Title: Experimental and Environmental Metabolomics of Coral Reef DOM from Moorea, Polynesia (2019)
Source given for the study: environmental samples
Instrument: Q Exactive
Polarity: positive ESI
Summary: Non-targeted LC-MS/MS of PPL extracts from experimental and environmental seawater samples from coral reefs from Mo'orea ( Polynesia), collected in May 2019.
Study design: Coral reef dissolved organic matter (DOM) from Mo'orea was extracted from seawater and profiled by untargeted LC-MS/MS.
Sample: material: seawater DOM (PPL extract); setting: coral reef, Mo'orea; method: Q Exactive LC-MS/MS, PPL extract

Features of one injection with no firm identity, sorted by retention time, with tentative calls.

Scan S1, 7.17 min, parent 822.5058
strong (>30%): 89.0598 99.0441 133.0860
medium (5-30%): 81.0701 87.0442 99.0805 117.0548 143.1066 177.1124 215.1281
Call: Ion C37H76NO18+, likely [M+NH4]+ of C37H72O18; structure open.
Peaks: 81.0701: C6H9+; 87.0442: C4H7O2+; 89.0598: C4H9O2+; 99.0441: C5H7O2+; 99.0805: C6H11O+; 117.0548: C5H9O3+; 133.0860: C6H13O3+; 143.1066: C8H15O2+; 177.1124: C8H17O4+; 215.1281: C11H19O4+

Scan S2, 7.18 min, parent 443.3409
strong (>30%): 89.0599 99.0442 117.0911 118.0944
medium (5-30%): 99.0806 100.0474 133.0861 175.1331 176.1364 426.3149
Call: [M+NH4]+ of C21H44O8; a weak lead is PPG (7), CC(O)COC(C)COC(C)COC(C)COC(C)COC(C)COC(C)CO or something close to it. Likely class: Organooxygen compounds. The selected precursor is its M+1 isotope peak.

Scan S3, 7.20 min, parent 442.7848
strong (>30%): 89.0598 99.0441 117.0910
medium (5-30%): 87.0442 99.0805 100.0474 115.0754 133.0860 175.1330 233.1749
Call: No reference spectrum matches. No confident formula. Fragments with one fitting formula: 133.0860 C6H13O3+, 117.0910 C6H13O2+, 115.0754 C6H11O2+, 99.0805 C6H11O+, 99.0441 C5H7O2+, 89.0598 C4H9O2+, 87.0442 C4H7O2+.

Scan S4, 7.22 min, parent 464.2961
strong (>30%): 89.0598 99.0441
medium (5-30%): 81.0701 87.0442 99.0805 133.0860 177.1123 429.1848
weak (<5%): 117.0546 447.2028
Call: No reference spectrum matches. Formula candidates: C21H42N3O8+, score 0.11. Fragments with one fitting formula: 133.0860 C6H13O3+, 99.0805 C6H11O+, 99.0441 C5H7O2+, 89.0598 C4H9O2+, 87.0442 C4H7O2+, 81.0701 C6H9+.

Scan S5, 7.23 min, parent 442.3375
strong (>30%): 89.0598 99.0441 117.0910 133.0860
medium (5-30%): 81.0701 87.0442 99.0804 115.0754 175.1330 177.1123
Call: [M+NH4]+ of C21H44O8; a weak lead is PPG (7), CC(O)COC(C)COC(C)COC(C)COC(C)COC(C)COC(C)CO or something close to it.
Peaks: 81.0701: C6H9+; 87.0442: C4H7O2+; 89.0598: C4H9O2+; 99.0441: C5H7O2+; 99.0804: C6H11O+; 115.0754: C6H11O2+; 117.0910: C6H13O2+; 133.0860: C6H13O3+; 175.1330: C9H19O3+; 177.1123: C8H17O4+

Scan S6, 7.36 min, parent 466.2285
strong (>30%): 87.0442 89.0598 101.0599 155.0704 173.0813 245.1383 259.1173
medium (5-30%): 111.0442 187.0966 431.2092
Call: [M+NH4]+ of C20H32O11; a weak lead is CC(O)CC(=O)OC(C)CC(=O)OC(C)CC(=O)OC(C)CC(=O)OC(C)CC(=O)O or something close to it.
Peaks: 87.0442: C4H7O2+; 89.0598: C4H9O2+; 101.0599: C5H9O2+; 111.0442: C6H7O2+; 155.0704: C8H11O3+; 173.0813: C8H13O4+; 187.0966: C9H15O4+; 245.1383: C12H21O5+; 259.1173: C12H19O6+
Candidates for C20H32O11 [M+NH4]+, with the chance of each: CC(O)CC(=O)OC(C)CC(=O)OC(C)CC(=O)OC(C)CC(=O)OC(C)CC(=O)O, p=29%; other, p=71%

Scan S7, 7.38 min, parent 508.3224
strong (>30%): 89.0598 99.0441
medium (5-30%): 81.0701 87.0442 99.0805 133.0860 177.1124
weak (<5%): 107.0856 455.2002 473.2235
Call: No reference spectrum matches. Formula candidates: C25H51NO5PS+, score 0.08. Fragments with one fitting formula: 133.0860 C6H13O3+, 99.0805 C6H11O+, 99.0441 C5H7O2+, 89.0598 C4H9O2+, 87.0442 C4H7O2+, 81.0701 C6H9+.

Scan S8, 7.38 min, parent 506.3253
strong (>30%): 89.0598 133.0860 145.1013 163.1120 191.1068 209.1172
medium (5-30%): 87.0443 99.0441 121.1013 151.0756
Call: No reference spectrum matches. Formula candidates: C25H49NO7P+, score 0.08. Fragments with one fitting formula: 163.1120 C11H15O+, 151.0756 C9H11O2+, 145.1013 C11H13+, 133.0860 C6H13O3+, 121.1013 C9H13+, 99.0441 C5H7O2+, 89.0598 C4H9O2+, 87.0443 C4H7O2+.

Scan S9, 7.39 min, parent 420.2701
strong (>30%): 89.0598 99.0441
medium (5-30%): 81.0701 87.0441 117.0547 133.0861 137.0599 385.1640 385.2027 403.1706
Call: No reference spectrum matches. No confident formula. Fragments with one fitting formula: 137.0599 C8H9O2+, 133.0861 C6H13O3+, 117.0547 C5H9O3+, 99.0441 C5H7O2+, 89.0598 C4H9O2+, 87.0441 C4H7O2+, 81.0701 C6H9+.

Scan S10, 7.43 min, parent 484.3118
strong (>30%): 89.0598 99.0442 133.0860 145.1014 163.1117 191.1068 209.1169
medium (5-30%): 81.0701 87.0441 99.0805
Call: Ion C22H46NO10+, likely [M+NH4]+ of C22H42O10; structure open.
Peaks: 81.0701: C6H9+; 87.0441: C4H7O2+; 89.0598: C4H9O2+; 99.0442: C5H7O2+; 99.0805: C6H11O+; 133.0860: C6H13O3+; 145.1014: C11H13+; 163.1117: C11H15O+; 191.1068: C12H15O2+; 209.1169: C12H17O3+

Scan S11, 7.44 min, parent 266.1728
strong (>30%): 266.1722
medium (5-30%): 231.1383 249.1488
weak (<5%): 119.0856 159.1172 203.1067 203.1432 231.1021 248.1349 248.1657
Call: The ion is C13H25NNaO3+. This ion alone may not settle the call.

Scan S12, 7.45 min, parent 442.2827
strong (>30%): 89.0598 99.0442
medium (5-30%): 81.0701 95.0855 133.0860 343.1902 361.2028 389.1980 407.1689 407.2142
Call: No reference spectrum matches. No confident formula. Fragments with one fitting formula: 133.0860 C6H13O3+, 99.0442 C5H7O2+, 95.0855 C7H11+, 89.0598 C4H9O2+, 81.0701 C6H9+.

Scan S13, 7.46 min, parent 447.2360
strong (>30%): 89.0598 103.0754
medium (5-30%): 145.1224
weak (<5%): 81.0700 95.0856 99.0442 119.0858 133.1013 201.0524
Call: Ion C23H36NaO7+, likely [M+Na]+ of C23H36O7; structure open. This ion alone may not settle the call.
Peaks: 89.0598: C4H9O2+; 103.0754: C5H11O2+; 145.1224: C8H17O2+

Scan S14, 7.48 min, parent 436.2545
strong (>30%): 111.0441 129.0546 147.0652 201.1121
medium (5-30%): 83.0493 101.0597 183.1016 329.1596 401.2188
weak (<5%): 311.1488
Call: [M+NH4]+ of C20H34O9; best candidate, uncertain: (AA-BD)2 linear, O=C(O)CCCCC(=O)OCCCCOC(=O)CCCCC(=O)OCCCCO. Likely class: Hydroxy acids and derivatives.
Peaks: 83.0493: C5H7O+; 101.0597: C5H9O2+; 111.0441: C6H7O2+; 129.0546: C6H9O3+; 147.0652: C6H11O4+; 183.1016: C10H15O3+; 201.1121: C10H17O4+
Candidates for C20H34O9 [M+NH4]+, with the chance of each: (AA-BD)2 linear, O=C(O)CCCCC(=O)OCCCCOC(=O)CCCCC(=O)OCCCCO, p=63%; other, p=37%

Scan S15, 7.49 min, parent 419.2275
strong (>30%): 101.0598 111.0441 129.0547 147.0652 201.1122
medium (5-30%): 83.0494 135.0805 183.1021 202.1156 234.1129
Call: [M+H]+ of C20H34O9; best candidate, uncertain: (AA-BD)2 linear, O=C(O)CCCCC(=O)OCCCCOC(=O)CCCCC(=O)OCCCCO.
Peaks: 83.0494: C5H7O+; 101.0598: C5H9O2+; 111.0441: C6H7O2+; 129.0547: C6H9O3+; 135.0805: C9H11O+; 147.0652: C6H11O4+; 183.1021: C10H15O3+; 201.1122: C10H17O4+
Candidates for C20H34O9 [M+H]+, with the chance of each: (AA-BD)2 linear, O=C(O)CCCCC(=O)OCCCCOC(=O)CCCCC(=O)OCCCCO, p=58%; other, p=42%

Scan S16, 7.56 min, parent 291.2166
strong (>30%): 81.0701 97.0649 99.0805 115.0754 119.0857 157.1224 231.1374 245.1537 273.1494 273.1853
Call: Tentative composition C15H31O5+. A better scan would help confirm this.
Peaks: 81.0701: C6H9+; 97.0649: C6H9O+; 99.0805: C6H11O+; 115.0754: C6H11O2+; 119.0857: C9H11+; 157.1224: C9H17O2+

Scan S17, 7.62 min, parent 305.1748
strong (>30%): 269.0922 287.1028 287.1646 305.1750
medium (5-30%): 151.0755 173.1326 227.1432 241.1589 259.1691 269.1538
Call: The ion is C18H25O4+.
Peaks: 151.0755: C9H11O2+; 173.1326: C13H17+; 227.1432: C16H19O+ (loss of C2H6O3); 241.1589: C17H21O+ (loss of CH2O2 + H2O); 259.1691: C17H23O2+ (loss of CH2O2); 269.1538: C18H21O2+ (loss of 2 H2O); 287.1646: C18H23O3+ (loss of H2O); 305.1750: precursor

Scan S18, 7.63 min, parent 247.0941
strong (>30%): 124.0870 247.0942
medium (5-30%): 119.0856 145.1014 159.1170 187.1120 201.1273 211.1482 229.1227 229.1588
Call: Ion C12H16NaO4+, likely [M+Na]+ of C12H16O4; structure open.

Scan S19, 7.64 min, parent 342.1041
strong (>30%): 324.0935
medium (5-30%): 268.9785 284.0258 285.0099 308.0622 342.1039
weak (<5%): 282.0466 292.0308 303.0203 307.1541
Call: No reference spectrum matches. No confident formula. Losses from the precursor: H2O to 324.0935.

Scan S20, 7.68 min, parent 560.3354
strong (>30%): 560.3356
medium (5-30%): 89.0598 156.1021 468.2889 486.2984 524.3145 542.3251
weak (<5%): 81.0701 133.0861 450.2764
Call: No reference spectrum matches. Formula candidates: C28H51NO8P+, score 0.80. The first would be C28H50NO8P as [M+H]+. If C28H51NO8P+: assigned ions: 542.3251 C28H49NO7P+, 524.3145 C28H47NO6P+, 486.2984 C25H45NO6P+, 468.2889 C25H43NO5P+, 450.2764 C25H41NO4P+, 156.1021 C8H14NO2+, 81.0701 C6H9+. Losses from the precursor: H2O to 542.3251, 2 H2O to 524.3145.

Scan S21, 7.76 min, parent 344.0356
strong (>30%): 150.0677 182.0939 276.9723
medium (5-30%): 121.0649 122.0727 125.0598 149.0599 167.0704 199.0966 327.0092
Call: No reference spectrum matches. Formula candidates: C14H15ClNO5S+, score 0.39. Losses from the precursor: NH3 to 327.0092. Fragments with one fitting formula: 125.0598 C7H9O2+, 121.0649 C8H9O+.

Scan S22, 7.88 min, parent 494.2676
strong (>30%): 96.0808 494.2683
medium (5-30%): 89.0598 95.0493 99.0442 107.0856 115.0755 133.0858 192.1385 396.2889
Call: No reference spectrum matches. Formula candidates: C26H41NO6P+, score 0.08. Fragments with one fitting formula: 133.0858 C6H13O3+, 115.0755 C6H11O2+, 107.0856 C8H11+, 99.0442 C5H7O2+, 96.0808 C6H10N+, 95.0493 C6H7O+, 89.0598 C4H9O2+.

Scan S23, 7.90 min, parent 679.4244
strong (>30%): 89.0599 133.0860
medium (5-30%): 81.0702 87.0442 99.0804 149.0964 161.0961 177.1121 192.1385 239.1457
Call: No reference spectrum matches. No confident formula. Fragments with one fitting formula: 149.0964 C10H13O+, 133.0860 C6H13O3+, 99.0804 C6H11O+, 89.0599 C4H9O2+, 87.0442 C4H7O2+, 81.0702 C6H9+.

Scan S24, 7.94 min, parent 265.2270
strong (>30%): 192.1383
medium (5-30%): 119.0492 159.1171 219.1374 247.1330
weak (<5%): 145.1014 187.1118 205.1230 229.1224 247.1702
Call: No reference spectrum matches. Formula candidates: C16H29N2O+, score 0.10.

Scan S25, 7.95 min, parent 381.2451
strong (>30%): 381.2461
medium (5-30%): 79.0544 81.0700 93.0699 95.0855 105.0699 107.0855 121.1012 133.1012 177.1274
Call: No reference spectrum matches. Formula candidates: C22H37O3S+, score 0.11. Fragments with one fitting formula: 133.1012 C10H13+, 121.1012 C9H13+, 107.0855 C8H11+, 105.0699 C8H9+, 95.0855 C7H11+, 93.0699 C7H9+, 81.0700 C6H9+, 79.0544 C6H7+.

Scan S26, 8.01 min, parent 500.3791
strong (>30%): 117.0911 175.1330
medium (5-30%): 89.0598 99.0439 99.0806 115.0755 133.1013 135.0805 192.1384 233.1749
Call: [M+NH4]+ of C24H50O9; a weak lead is PPG (8), CC(O)COC(C)COC(C)COC(C)COC(C)COC(C)COC(C)COC(C)CO or something close to it. A better scan would help confirm this.
Peaks: 89.0598: C4H9O2+; 99.0439: C5H7O2+; 99.0806: C6H11O+; 115.0755: C6H11O2+; 117.0911: C6H13O2+; 133.1013: C10H13+; 135.0805: C9H11O+; 175.1330: C9H19O3+; 192.1384: C12H18NO+; 233.1749: C12H25O4+
Candidates for C24H50O9 [M+NH4]+, with the chance of each: PPG (8), CC(O)COC(C)COC(C)COC(C)COC(C)COC(C)COC(C)COC(C)CO, p=15%; OCCCOCCCOCCCOCCCOCCCOCCCOCCCOCCCO, p=3%; other, p=82%

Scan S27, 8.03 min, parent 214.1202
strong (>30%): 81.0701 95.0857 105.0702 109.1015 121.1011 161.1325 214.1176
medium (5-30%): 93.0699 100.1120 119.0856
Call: Tentative composition C12H17NNaO+.
Peaks: 81.0701: C6H9+; 93.0699: C7H9+; 95.0857: C7H11+; 100.1120: C6H14N+; 105.0702: C8H9+; 109.1015: C8H13+; 119.0856: C9H11+ (loss of C3H6NNaO); 121.1011: C9H13+ (loss of C3H4NNaO); 161.1325: C12H17+ (loss of NNaO)

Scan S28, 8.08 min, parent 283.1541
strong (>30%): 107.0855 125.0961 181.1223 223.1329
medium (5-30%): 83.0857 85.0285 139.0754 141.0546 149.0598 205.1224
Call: Ion C15H23O5+, likely [M+H]+ of C15H22O5; structure open.
Peaks: 83.0857: C6H11+; 85.0285: C4H5O2+; 107.0855: C8H11+; 125.0961: C8H13O+; 139.0754: C8H11O2+; 141.0546: C7H9O3+; 149.0598: C9H9O2+; 181.1223: C11H17O2+; 205.1224: C13H17O2+ (loss of C2H6O3); 223.1329: C13H19O3+ (loss of C2H4O2)

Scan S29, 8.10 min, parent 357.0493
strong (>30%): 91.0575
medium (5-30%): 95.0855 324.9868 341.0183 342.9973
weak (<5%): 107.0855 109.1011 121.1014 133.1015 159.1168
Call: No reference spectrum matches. Formula candidates: C15H18ClN2O2S2+, score 0.87. The first would be C15H17ClN2O2S2 as [M+H]+. If C15H18ClN2O2S2+: fragments: 341.0183 C14H14ClN2O2S2+, 159.1168 C12H15+, 133.1015 C10H13+, 121.1014 C9H13+, 109.1011 C8H13+, 107.0855 C8H11+, 95.0855 C7H11+, 91.0575 C4H11S+.

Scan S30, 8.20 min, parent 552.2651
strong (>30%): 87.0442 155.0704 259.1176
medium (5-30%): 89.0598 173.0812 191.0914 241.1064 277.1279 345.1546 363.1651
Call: Likely CC(O)CC(=O)OC(C)CC(=O)OC(C)CC(=O)OC(C)CC(=O)OC(C)CC(=O)OC(C)CC(=O)O (C24H38O13, [M+NH4]+). Likely class: Carboxylic acids and derivatives.
Peaks: 87.0442: C4H7O2+; 89.0598: C4H9O2+; 155.0704: C8H11O3+; 173.0812: C8H13O4+; 191.0914: C8H15O5+; 241.1064: C12H17O5+; 259.1176: C12H19O6+; 277.1279: C12H21O7+; 345.1546: C16H25O8+; 363.1651: C16H27O9+
Candidates for C24H38O13 [M+NH4]+, with the chance of each: CC(O)CC(=O)OC(C)CC(=O)OC(C)CC(=O)OC(C)CC(=O)OC(C)CC(=O)OC(C)CC(=O)O, p=74%; other, p=26%
